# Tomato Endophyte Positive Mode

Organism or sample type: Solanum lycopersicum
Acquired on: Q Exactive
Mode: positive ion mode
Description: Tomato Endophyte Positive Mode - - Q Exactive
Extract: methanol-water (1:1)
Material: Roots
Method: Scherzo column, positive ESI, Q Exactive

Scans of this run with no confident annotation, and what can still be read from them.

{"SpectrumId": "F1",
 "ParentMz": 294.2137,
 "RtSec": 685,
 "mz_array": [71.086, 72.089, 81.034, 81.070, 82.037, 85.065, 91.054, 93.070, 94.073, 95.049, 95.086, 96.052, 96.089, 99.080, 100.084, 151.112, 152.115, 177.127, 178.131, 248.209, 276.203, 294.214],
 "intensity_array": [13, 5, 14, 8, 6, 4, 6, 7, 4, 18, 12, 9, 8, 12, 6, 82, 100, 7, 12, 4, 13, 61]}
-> Composition C18H29O3+; not identified further. The selected precursor is its M+1 isotope peak. (p = 0.97)

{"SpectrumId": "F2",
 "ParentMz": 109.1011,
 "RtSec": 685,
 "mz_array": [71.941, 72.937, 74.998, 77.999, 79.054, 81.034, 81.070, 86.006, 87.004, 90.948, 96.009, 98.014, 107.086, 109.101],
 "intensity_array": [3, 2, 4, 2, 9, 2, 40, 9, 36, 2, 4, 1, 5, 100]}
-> Composition C8H13+; not identified further. May be an in-source fragment.

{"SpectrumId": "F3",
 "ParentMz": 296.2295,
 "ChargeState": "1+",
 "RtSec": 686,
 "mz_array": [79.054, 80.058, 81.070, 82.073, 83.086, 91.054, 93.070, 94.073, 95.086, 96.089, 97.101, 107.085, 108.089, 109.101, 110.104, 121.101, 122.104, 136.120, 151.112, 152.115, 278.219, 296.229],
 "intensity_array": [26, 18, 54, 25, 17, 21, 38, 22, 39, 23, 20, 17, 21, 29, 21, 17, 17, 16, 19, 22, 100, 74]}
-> Composition C18H31O3+; not identified further. The selected precursor is its M+1 isotope peak. (p = 0.97)

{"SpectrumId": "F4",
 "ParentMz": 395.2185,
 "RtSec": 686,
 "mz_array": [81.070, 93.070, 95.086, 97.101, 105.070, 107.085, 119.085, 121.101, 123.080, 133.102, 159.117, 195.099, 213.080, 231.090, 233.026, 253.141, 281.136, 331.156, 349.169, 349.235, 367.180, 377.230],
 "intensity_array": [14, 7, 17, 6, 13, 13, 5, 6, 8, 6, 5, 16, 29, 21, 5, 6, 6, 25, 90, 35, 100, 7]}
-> Small ions: 159.117 C12H15+, 133.102 C10H13+, 123.080 C8H11O+, 121.101 C9H13+, 119.085 C9H11+, 107.085 C8H11+, 105.070 C8H9+, 97.101 C7H13+, 95.086 C7H11+, 93.070 C7H9+, 81.070 C6H9+.

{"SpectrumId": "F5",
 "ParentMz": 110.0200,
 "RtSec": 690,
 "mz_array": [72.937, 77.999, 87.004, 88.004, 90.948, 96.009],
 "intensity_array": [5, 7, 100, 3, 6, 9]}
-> Likely magnesium adduct ion: MgC2H4N3O+. (p = 0.92)

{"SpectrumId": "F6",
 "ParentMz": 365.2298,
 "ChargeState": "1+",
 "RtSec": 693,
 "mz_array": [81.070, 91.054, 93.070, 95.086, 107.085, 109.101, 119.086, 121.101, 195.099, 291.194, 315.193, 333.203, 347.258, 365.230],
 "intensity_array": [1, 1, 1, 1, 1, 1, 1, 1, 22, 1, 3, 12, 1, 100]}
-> Ion formula probably C21H33O5+. This scan alone may not settle the call.

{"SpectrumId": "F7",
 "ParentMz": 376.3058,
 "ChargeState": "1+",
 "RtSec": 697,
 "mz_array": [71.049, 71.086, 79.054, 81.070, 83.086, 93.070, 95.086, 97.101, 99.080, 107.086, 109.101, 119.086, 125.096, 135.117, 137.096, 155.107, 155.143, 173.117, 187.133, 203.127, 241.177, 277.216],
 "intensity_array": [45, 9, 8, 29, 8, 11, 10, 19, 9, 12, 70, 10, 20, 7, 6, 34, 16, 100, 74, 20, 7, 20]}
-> Ion C20H42NO5+, likely [M+NH4]+ of C20H38O5; structure open. Class: Fatty Acyls. (p = 0.88).
Peak formulas, by exact mass: 71.049: C4H7O+ | 71.086: C5H11+ | 79.054: C6H7+ | 81.070: C6H9+ | 83.086: C6H11+ | 93.070: C7H9+ | 95.086: C7H11+ | 97.101: C7H13+ | 99.080: C6H11O+ | 107.086: C8H11+ | 109.101: C8H13+ | 119.086: C9H11+ | 125.096: C8H13O+ | 135.117: C10H15+ | 137.096: C9H13O+ | 155.107: C9H15O2+ | 155.143: C10H19O+ | 173.117: C9H17O3+ | 187.133: C10H19O3+ | 203.127: C10H19O4+ | 277.216: C18H29O2+

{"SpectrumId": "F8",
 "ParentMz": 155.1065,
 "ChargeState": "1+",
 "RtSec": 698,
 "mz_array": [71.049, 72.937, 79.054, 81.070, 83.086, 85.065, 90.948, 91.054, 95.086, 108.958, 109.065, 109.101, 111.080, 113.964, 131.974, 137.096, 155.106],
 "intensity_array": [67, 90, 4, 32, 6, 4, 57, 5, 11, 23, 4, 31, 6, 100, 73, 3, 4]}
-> Ion C9H15O2+, likely [M+H]+ of C9H14O2; structure open. Much of the strong signal is not assigned to this ion.

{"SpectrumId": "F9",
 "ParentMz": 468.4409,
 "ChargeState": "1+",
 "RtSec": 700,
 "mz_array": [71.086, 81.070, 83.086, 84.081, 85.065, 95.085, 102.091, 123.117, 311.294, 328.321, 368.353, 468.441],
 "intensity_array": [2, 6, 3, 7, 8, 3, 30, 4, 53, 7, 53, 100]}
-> Likely CCCCCCCCCCCCCCCCCC(=O)OCCN1C(C)(C)CC(O)CC1(C)C or a close isomer (C29H57NO3, [M+H]+). Class: Fatty Acyls. (p = 0.71).
Peak formulas, by exact mass: 71.086: C5H11+ | 81.070: C6H9+ | 83.086: C6H11+ | 84.081: C5H10N+ | 85.065: C5H9O+ | 95.085: C7H11+ | 102.091: C5H12NO+ | 123.117: C9H15+ | 311.294: C20H39O2+ | 328.321: C20H42NO2+ | 368.353: C23H46NO2+ | 468.441: C29H58NO3+ precursor
Structure candidates for C29H57NO3 [M+H]+, most likely first: CCCCCCCCCCCCCCCCCC(=O)OCCN1C(C)(C)CC(O)CC1(C)C, p=0.71 | something else, p=0.29

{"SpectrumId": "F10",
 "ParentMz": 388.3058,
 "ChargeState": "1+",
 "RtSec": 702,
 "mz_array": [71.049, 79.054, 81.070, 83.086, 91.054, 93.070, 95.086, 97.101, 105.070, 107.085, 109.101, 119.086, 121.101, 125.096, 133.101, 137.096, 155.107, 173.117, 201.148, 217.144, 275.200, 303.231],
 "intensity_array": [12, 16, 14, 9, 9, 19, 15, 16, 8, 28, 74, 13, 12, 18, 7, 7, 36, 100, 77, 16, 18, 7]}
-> Ion C21H42NO5+, likely [M+NH4]+ of C21H38O5; structure open. (p = 0.81).
Peak formulas, by exact mass: 71.049: C4H7O+ | 79.054: C6H7+ | 81.070: C6H9+ | 83.086: C6H11+ | 91.054: C7H7+ | 93.070: C7H9+ | 95.086: C7H11+ | 97.101: C7H13+ | 105.070: C8H9+ | 107.085: C8H11+ | 109.101: C8H13+ | 119.086: C9H11+ | 121.101: C9H13+ | 125.096: C8H13O+ | 133.101: C10H13+ | 137.096: C9H13O+ | 155.107: C9H15O2+ | 173.117: C9H17O3+ | 201.148: C11H21O3+ | 217.144: C11H21O4+ | 275.200: C18H27O2+ | 303.231: C20H31O2+

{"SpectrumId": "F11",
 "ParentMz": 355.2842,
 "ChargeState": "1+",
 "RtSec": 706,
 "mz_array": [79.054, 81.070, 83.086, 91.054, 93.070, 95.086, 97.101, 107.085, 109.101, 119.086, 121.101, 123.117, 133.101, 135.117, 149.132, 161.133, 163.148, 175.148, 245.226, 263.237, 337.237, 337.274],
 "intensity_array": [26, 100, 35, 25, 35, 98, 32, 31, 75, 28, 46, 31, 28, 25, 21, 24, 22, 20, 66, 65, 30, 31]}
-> Ion C21H39O4+, likely [M+H]+ of C21H38O4; structure open. (p = 0.94).
Peak formulas, by exact mass: 79.054: C6H7+ | 81.070: C6H9+ | 83.086: C6H11+ | 91.054: C7H7+ | 93.070: C7H9+ | 95.086: C7H11+ | 97.101: C7H13+ | 107.085: C8H11+ | 109.101: C8H13+ | 119.086: C9H11+ | 121.101: C9H13+ | 123.117: C9H15+ | 133.101: C10H13+ | 135.117: C10H15+ | 149.132: C11H17+ | 161.133: C12H17+ | 163.148: C12H19+ | 175.148: C13H19+ | 245.226: C18H29+ | 263.237: C18H31O+ | 337.274: C21H37O3+

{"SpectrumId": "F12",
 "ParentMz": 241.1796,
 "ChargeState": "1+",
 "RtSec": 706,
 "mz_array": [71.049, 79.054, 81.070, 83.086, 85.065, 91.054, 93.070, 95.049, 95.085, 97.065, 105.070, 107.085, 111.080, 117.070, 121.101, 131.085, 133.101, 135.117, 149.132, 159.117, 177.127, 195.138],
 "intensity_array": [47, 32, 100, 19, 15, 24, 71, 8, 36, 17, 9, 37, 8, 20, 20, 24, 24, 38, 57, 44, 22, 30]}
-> Tentatively the lipid FA 12:2;O ethyl ester (C14H24O3, [M+H]+). (p = 0.58).
Peak formulas, by exact mass: 71.049: C4H7O+ | 79.054: C6H7+ | 81.070: C6H9+ | 83.086: C6H11+ | 85.065: C5H9O+ | 91.054: C7H7+ | 93.070: C7H9+ | 95.049: C6H7O+ | 95.085: C7H11+ | 97.065: C6H9O+ | 105.070: C8H9+ | 107.085: C8H11+ | 111.080: C7H11O+ | 117.070: C9H9+ | 121.101: C9H13+ | 131.085: C10H11+ | 135.117: C10H15+ | 149.132: C11H17+ | 159.117: C12H15+ | 177.127: C12H17O+ | 195.138: C12H19O2+

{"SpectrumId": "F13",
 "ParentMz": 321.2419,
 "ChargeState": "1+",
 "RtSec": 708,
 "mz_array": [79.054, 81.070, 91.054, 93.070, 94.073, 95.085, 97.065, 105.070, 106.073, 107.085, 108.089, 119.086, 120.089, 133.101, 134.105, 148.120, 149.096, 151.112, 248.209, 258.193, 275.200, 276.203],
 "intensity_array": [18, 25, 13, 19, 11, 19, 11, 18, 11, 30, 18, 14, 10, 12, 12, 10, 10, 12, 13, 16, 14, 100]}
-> Ion C20H33O3+, likely [M+H]+ of C20H32O3; structure open. (p = 0.78).
Peak formulas, by exact mass: 79.054: C6H7+ | 81.070: C6H9+ | 91.054: C7H7+ | 93.070: C7H9+ | 95.085: C7H11+ | 97.065: C6H9O+ | 105.070: C8H9+ | 107.085: C8H11+ | 119.086: C9H11+ | 133.101: C10H13+ | 149.096: C10H13O+ | 151.112: C10H15O+ | 275.200: C18H27O2+

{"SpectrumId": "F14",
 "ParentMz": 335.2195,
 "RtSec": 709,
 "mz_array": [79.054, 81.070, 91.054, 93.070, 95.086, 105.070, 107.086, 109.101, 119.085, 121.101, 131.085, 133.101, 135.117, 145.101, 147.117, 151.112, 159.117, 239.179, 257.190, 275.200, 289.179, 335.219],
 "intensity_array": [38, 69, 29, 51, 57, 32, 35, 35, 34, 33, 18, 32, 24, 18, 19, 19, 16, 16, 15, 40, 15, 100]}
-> Ion C18H32NaO4+, likely [M+Na]+ of C18H32O4; structure open. (p = 0.89).
Peak formulas, by exact mass: 79.054: C6H7+ | 81.070: C6H9+ | 91.054: C7H7+ | 93.070: C7H9+ | 95.086: C7H11+ | 105.070: C8H9+ | 107.086: C8H11+ | 109.101: C8H13+ | 119.085: C9H11+ | 121.101: C9H13+ | 131.085: C10H11+ | 133.101: C10H13+ | 135.117: C10H15+ | 145.101: C11H13+ | 147.117: C11H15+ | 151.112: C10H15O+ | 159.117: C12H15+ | 239.179: C18H23+ | 257.190: C18H25O+ | 275.200: C18H27O2+ | 335.219: C18H32NaO4+ precursor

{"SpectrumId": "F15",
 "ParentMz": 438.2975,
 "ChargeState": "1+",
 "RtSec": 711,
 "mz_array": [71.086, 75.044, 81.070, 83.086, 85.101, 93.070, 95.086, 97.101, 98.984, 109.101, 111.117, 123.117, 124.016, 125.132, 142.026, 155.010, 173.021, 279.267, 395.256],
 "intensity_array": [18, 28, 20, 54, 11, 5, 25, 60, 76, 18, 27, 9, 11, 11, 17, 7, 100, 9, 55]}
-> Tentatively the lipid LPE O-16:1 (C21H44NO6P, [M+H]+). (p = 0.61).
Peak formulas, by exact mass: 71.086: C5H11+ | 75.044: C3H7O2+ | 81.070: C6H9+ | 83.086: C6H11+ | 85.101: C6H13+ | 93.070: C7H9+ | 95.086: C7H11+ | 97.101: C7H13+ | 98.984: H4O4P+ | 109.101: C8H13+ | 111.117: C8H15+ | 123.117: C9H15+ | 124.016: C2H7NO3P+ | 125.132: C9H17+ | 142.026: C2H9NO4P+ | 155.010: C3H8O5P+ | 173.021: C3H10O6P+ | 279.267: C19H35O+ | 395.256: C19H40O6P+

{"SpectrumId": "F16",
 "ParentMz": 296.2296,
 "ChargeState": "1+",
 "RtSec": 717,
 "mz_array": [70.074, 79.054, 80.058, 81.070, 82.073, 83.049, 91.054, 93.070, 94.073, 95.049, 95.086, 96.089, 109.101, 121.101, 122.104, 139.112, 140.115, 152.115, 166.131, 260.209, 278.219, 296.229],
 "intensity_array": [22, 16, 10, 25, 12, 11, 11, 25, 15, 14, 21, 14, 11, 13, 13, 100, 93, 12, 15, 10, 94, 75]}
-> Composition C18H31O3+; not identified further. The selected precursor is its M+1 isotope peak.

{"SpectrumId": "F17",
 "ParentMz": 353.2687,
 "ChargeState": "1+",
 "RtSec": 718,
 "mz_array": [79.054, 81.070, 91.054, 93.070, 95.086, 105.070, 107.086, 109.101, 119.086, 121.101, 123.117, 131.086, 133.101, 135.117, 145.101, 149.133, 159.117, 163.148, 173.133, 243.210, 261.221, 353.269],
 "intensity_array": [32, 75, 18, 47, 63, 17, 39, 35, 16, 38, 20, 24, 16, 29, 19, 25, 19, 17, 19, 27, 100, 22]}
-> Tentatively the lipid MG 18:3 (C21H36O4, [M+H]+). (p = 0.57).
Peak formulas, by exact mass: 79.054: C6H7+ | 81.070: C6H9+ | 91.054: C7H7+ | 93.070: C7H9+ | 95.086: C7H11+ | 105.070: C8H9+ | 107.086: C8H11+ | 109.101: C8H13+ | 119.086: C9H11+ | 121.101: C9H13+ | 123.117: C9H15+ | 131.086: C10H11+ | 133.101: C10H13+ | 135.117: C10H15+ | 145.101: C11H13+ | 149.133: C11H17+ | 159.117: C12H15+ | 163.148: C12H19+ | 173.133: C13H17+ | 243.210: C18H27+ | 261.221: C18H29O+ | 353.269: C21H37O4+ precursor

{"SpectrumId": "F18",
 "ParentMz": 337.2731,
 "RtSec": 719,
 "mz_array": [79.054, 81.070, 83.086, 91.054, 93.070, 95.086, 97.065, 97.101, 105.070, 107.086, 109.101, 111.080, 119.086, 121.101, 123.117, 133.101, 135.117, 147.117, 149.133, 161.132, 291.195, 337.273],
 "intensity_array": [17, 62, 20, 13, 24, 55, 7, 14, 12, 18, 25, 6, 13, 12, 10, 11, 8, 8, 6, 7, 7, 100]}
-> Tentatively the lipid MG 18:2 (C21H38O4, [M+H-H2O]+). (p = 0.58).
Peak formulas, by exact mass: 79.054: C6H7+ | 81.070: C6H9+ | 83.086: C6H11+ | 91.054: C7H7+ | 93.070: C7H9+ | 95.086: C7H11+ | 97.065: C6H9O+ | 97.101: C7H13+ | 105.070: C8H9+ | 107.086: C8H11+ | 109.101: C8H13+ | 111.080: C7H11O+ | 119.086: C9H11+ | 121.101: C9H13+ | 123.117: C9H15+ | 133.101: C10H13+ | 135.117: C10H15+ | 147.117: C11H15+ | 149.133: C11H17+ | 161.132: C12H17+ | 337.273: C21H37O3+ precursor

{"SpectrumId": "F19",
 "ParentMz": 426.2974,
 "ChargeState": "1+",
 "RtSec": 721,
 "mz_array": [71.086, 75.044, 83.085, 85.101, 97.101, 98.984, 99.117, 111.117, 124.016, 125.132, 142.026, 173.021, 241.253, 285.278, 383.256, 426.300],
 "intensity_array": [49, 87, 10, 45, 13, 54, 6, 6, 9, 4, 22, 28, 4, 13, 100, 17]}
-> Tentatively the lipid LPE O-15:0 (C20H44NO6P, [M+H]+). (p = 0.64).
Peak formulas, by exact mass: 71.086: C5H11+ | 75.044: C3H7O2+ | 83.085: C6H11+ | 85.101: C6H13+ | 97.101: C7H13+ | 98.984: H4O4P+ | 99.117: C7H15+ | 111.117: C8H15+ | 124.016: C2H7NO3P+ | 142.026: C2H9NO4P+ | 173.021: C3H10O6P+ | 285.278: C18H37O2+ | 383.256: C18H40O6P+ | 426.300: C20H45NO6P+ precursor

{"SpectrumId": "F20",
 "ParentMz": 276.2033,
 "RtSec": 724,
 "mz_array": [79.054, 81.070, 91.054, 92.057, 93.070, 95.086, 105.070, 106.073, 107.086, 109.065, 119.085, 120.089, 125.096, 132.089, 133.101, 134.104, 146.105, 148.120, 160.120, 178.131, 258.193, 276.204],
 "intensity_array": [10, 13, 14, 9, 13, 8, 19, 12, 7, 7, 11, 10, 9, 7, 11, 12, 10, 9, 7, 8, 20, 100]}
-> Composition C18H27O2+; not identified further. The selected precursor is its M+1 isotope peak.

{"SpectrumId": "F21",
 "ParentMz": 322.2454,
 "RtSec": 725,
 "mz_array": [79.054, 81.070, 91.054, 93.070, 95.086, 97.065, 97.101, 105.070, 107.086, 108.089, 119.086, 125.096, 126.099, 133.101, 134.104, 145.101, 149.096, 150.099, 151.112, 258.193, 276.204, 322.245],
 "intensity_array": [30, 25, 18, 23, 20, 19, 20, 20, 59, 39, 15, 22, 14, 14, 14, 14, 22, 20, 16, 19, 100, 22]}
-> Composition C20H33O3+; not identified further. The selected precursor is its M+1 isotope peak. (p = 0.98)

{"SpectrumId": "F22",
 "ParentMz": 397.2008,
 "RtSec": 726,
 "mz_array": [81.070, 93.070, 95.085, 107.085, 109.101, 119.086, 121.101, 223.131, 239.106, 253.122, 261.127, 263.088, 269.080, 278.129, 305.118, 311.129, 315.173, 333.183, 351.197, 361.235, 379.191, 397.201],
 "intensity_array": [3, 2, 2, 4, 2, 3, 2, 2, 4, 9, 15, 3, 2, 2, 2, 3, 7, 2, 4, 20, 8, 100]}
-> Ion formula probably C24H29O5+. (p = 0.70).
Peak formulas, by exact mass: 81.070: C6H9+ | 93.070: C7H9+ | 95.085: C7H11+ | 107.085: C8H11+ | 109.101: C8H13+ | 119.086: C9H11+ | 121.101: C9H13+ | 239.106: C16H15O2+ | 253.122: C17H17O2+ | 261.127: C19H17O+ | 269.080: C16H13O4+ | 311.129: C19H19O4+ | 315.173: C23H23O+ | 351.197: C23H27O3+ | 379.191: C24H27O4+ | 397.201: C24H29O5+ precursor
